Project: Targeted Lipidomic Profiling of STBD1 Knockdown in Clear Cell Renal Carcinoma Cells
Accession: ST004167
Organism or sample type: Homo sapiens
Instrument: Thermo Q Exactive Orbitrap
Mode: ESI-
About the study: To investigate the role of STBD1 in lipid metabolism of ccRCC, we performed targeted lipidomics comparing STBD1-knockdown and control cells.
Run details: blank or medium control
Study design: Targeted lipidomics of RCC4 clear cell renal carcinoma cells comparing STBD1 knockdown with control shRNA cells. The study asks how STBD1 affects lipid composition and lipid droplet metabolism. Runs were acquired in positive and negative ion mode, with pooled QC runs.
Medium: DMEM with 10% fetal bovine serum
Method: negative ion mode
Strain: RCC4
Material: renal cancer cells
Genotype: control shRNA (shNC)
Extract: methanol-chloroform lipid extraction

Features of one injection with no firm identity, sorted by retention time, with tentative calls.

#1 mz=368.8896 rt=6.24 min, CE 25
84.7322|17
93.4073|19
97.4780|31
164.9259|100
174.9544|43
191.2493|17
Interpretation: Likely inorganic or metal-containing ion. This scan alone may not settle the call. Confidence 0.78.

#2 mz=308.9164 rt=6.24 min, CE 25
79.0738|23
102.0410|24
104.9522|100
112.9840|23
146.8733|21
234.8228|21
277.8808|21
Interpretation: Likely inorganic or metal-containing ion. Confidence 0.65.

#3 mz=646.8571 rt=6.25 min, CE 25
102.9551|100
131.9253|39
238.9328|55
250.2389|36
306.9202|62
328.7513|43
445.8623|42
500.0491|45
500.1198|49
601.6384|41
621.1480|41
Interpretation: Likely inorganic or metal-containing ion. Confidence 0.65.

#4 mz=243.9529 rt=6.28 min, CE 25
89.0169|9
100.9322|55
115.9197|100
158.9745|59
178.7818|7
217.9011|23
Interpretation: Likely inorganic or metal-containing ion. Confidence 0.80.

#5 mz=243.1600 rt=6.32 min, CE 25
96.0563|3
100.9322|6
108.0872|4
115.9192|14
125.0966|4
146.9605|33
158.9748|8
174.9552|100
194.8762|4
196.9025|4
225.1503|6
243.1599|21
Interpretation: Best ion formula, uncertain: C13H23O4-. Some main peaks are unassigned, so the spectrum may be mixed. The spectrum may be mixed.

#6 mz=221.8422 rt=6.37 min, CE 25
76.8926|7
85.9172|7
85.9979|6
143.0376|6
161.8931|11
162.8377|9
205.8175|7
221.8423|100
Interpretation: Likely inorganic or metal-containing ion. Confidence 0.65.

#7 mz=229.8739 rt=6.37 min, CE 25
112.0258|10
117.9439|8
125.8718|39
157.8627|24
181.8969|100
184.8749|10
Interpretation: Likely inorganic or metal-containing ion. Confidence 0.80.

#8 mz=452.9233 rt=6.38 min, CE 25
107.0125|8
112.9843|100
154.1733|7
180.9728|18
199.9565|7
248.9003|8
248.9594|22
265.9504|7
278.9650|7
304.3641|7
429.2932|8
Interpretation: Likely inorganic or metal-containing ion. Confidence 0.80.

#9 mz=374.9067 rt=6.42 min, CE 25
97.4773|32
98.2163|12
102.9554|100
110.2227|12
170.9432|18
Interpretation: Likely salt cluster ion: C5H5O10ClNa5-. This scan alone may not settle the call. Confidence 0.95.

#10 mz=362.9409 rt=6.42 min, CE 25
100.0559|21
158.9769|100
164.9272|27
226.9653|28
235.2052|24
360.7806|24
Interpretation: Likely inorganic or metal-containing ion. Confidence 0.80.

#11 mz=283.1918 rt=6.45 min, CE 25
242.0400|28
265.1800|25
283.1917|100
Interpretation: The ion is C16H27O4-. This scan alone may not settle the call.

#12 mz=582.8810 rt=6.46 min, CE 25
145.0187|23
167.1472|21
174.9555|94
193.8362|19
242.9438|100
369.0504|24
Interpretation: Likely inorganic or metal-containing ion. Confidence 0.65.

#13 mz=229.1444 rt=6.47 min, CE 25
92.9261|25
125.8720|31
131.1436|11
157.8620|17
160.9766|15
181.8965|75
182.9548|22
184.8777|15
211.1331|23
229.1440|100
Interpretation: Best ion formula, uncertain: C12H21O4-. Some main peaks are unassigned, so the spectrum may be mixed.

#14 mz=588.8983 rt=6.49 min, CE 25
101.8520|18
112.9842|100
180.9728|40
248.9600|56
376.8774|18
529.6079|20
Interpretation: Likely inorganic or metal-containing ion. Confidence 0.80.

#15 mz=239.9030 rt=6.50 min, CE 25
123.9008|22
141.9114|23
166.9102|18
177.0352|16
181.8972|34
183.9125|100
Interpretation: Likely inorganic or metal-containing ion. Confidence 0.80.

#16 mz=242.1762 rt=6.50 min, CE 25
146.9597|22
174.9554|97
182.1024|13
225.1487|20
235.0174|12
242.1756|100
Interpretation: Best ion formula, uncertain: C13H24NO3-. This spectrum alone may not be enough to confirm it. Some main peaks are unassigned, so the spectrum may be mixed.

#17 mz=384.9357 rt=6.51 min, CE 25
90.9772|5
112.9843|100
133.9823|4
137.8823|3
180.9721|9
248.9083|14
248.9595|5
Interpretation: Likely salt cluster ion: C6O6F9Na2-. Confidence 0.96.

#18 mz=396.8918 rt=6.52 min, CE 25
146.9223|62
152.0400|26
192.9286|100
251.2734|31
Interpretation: Likely inorganic or metal-containing ion. Confidence 0.65.

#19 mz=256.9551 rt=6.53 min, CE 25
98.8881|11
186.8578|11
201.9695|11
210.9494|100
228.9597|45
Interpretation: Likely inorganic or metal-containing ion. Confidence 0.65. The spectrum may be mixed.

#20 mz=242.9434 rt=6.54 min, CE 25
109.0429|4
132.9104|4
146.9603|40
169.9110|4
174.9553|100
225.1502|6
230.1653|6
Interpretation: Likely inorganic or metal-containing ion. This scan alone may not settle the call. Confidence 0.78.

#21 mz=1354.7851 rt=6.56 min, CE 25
87.0074|40
89.0222|6
100.0386|6
101.0230|10
113.0229|6
119.0337|6
126.0552|6 (C6H8NO2-)
142.0502|6 (C6H8NO3-)
143.0341|6 (C6H7O4-)
202.0718|5 (C8H12NO5-)
290.0883|100 (C11H16NO8-)
536.5039|5
1063.6893|10 (C54H99N2O18-)
1354.7845|44 (C65H116N3O26- (precursor))
Interpretation: Tentatively CCCCCCCCCCCCCC=CC(O)C(COC1OC(CO)C(OC2OC(CO)C(OC3OC(COC4(C(=O)O)CC(O)C(NC(C)=O)C(C(O)C(O)CO)O4)C(O)C(O)C3NC(C)=O)C(O)C2O)C(O)C1O)NC(=O)CCCCCCCCCCCCCCC or a related isomer (C65H117N3O26, [M-H]-). Class: Sphingolipids. Confidence 0.53.
Ranked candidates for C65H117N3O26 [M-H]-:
- GM2 d18:1/16:0, CCCCCCCCCCCCCC=CC(O)C(COC1OC(CO)C(OC2OC(CO)C(OC3OC(CO)C(O)C(O)C3NC(C)=O)C(OC3(C(=O)O)CC(O)C(NC(C)=O)C(C(O)C(O)CO)O3)C2O)C(O)C1O)NC(=O)CCCCCCCCCCCCCCC (30%)
- GM2 d20:1/14:0, CCCCCCCCCCCCCCCC=CC(O)C(COC1OC(CO)C(OC2OC(CO)C(OC3OC(CO)C(O)C(O)C3NC(C)=O)C(OC3(C(=O)O)CC(O)C(NC(C)=O)C(C(O)C(O)CO)O3)C2O)C(O)C1O)NC(=O)CCCCCCCCCCCCC (23%)
- CCCCCCCCCCCCCC=CC(O)C(COC1OC(CO)C(OC2OC(CO)C(OC3OC(COC4(C(=O)O)CC(O)C(NC(C)=O)C(C(O)C(O)CO)O4)C(O)C(O)C3NC(C)=O)C(O)C2O)C(O)C1O)NC(=O)CCCCCCCCCCCCCCC (3%)
- something else (44%)

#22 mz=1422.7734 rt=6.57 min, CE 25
87.0066|50 (CH4NaO3-)
97.9581|12
101.9151|12
149.8792|12
280.2377|12 (C14H31N3NaO-)
290.0887|100 (C11H16NO8-)
312.0704|21 (C11H15NNaO8-)
332.7703|13
346.9137|14
551.9100|14
771.4018|12
1354.7694|55
Interpretation: Tentatively CCCCCCCCCCCCCC=CC(O)C(COC1OC(CO)C(OC2OC(CO)C(OC3OC(COC4(C(=O)O)CC(O)C(NC(C)=O)C(C(O)C(O)CO)O4)C(O)C(O)C3NC(C)=O)C(O)C2O)C(O)C1O)NC(=O)CCCCCCCCCCCCCCC or a related isomer (C65H117N3O26, [M-H+HCOONa]-). Class: Sphingolipids. This ion alone may not settle the call. Confidence 0.52.

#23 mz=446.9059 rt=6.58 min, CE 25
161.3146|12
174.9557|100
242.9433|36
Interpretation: Likely inorganic or metal-containing ion. This scan alone may not settle the call. Confidence 0.78.

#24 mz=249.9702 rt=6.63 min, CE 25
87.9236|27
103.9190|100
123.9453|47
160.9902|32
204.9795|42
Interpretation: Likely inorganic or metal-containing ion. Confidence 0.80. The spectrum may be mixed.

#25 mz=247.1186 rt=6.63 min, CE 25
111.0803|26
173.0809|100 (C8H13O4- (loss of C3H6O2))
175.1544|21
247.1188|51 (C11H19O6- (precursor))
Interpretation: Best ion formula, uncertain: C11H19O6-. Confidence 0.75.

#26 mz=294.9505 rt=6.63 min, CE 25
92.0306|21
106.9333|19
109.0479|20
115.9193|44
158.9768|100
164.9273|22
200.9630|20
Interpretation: Likely inorganic or metal-containing ion. Confidence 0.80.

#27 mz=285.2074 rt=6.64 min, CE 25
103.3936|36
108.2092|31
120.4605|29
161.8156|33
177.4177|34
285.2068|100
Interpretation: Best ion formula, uncertain: C16H29O4-. This scan alone may not settle the call. Some main peaks are unassigned, so the spectrum may be mixed.

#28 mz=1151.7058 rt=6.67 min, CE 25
83.0117|4
87.0073|35
101.0226|3
113.0231|5
119.0337|2
126.0548|3
127.9711|2
138.0552|3
142.0499|6 (C6H8NO3-)
143.0341|3
168.0662|2
170.0457|3
290.0883|100 (C11H16NO8-)
1151.7051|39 (C57H103N2O21- (precursor))
Interpretation: Likely formula C57H104N2O21 ([M-H]-, ion C57H103N2O21-). Class: Sphingolipids. Confidence 0.95.
Ranked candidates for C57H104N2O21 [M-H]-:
- GM3 d18:1/16:0, CCCCCCCCCCCCCC=CC(O)C(COC1OC(CO)C(OC2OC(CO)C(O)C(OC3(C(=O)O)CC(O)C(NC(C)=O)C(C(O)C(O)CO)O3)C2O)C(O)C1O)NC(=O)CCCCCCCCCCCCCCC (30%)
- GM3 d20:1/14:0, CCCCCCCCCCCCCCCC=CC(O)C(COC1OC(CO)C(OC2OC(CO)C(O)C(OC3(C(=O)O)CC(O)C(NC(C)=O)C(C(O)C(O)CO)O3)C2O)C(O)C1O)NC(=O)CCCCCCCCCCCCC (10%)
- CCCCCCCCCCCCCCC=CC(O)C(COC1OC(CO)C(OC2OC(CO)C(O)C(OC3(C(=O)O)CC(O)C(NC(C)=O)C(C(O)C(O)CO)O3)C2O)C(O)C1O)NC(=O)CCCCCCCCCCCCCC (3%)
- CCCCCCCCCC=CC(O)C(COC1OC(CO)C(OC2OC(CO)C(O)C(OC3(C(=O)O)CC(O)C(NC(C)=O)C(C(O)C(O)CO)O3)C2O)C(O)C1O)NC(=O)CCCCCCCCCCCCCCCCCCC (3%)
- something else (54%)

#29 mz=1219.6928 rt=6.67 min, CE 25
87.0073|29 (CH4NaO3-)
99.9389|6
142.0500|6 (C6H8NO3-)
230.1700|8
290.0878|100 (C11H16NO8-)
312.0704|40 (C11H15NNaO8-)
548.6594|6
818.4670|7 (C42H69NNaO13-)
1151.7057|72
1173.6738|20
Interpretation: Tentatively GM3 d18:0/16:1, CCCCCCC=CCCCCCCCC(=O)NC(COC1OC(CO)C(OC2OC(CO)C(O)C(OC3(C(=O)O)CC(O)C(NC(C)=O)C(C(O)C(O)CO)O3)C2O)C(O)C1O)C(O)CCCCCCCCCCCCCCC or a related isomer (C57H104N2O21, [M-H+HCOONa]-). Class: Sphingolipids. This ion alone may not settle the call. Confidence 0.52.
